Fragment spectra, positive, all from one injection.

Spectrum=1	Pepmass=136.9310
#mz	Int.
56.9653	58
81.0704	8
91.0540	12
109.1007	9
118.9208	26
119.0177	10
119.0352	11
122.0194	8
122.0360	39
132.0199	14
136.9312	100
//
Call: Precursor loses H2O to 118.9208, HPO3 to 56.9653. RT 0.3 min.

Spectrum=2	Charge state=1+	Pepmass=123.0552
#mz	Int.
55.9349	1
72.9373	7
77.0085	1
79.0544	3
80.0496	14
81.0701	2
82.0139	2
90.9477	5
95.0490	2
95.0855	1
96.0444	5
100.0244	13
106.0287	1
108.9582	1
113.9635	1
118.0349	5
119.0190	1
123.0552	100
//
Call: Precursor loses HCN to 96.0444, HNCO to 80.0496. The ion is C6H7N2O+. A better scan would help confirm this. RT 0.4 min.

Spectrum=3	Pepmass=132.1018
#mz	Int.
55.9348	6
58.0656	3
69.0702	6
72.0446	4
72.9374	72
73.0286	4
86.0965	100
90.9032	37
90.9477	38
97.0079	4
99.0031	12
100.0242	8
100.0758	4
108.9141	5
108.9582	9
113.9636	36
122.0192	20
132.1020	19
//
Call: Precursor loses CH2O2 to 86.0965. Tentatively Leucine, CC(C)CC(N)C(=O)O or a related isomer (C6H13NO2, [M+H]+). Some main peaks are unassigned, so the spectrum may be mixed. RT 0.4 min.

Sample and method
Source given for the study: environmental samples
Mass spectrometer: Q Exactive
Study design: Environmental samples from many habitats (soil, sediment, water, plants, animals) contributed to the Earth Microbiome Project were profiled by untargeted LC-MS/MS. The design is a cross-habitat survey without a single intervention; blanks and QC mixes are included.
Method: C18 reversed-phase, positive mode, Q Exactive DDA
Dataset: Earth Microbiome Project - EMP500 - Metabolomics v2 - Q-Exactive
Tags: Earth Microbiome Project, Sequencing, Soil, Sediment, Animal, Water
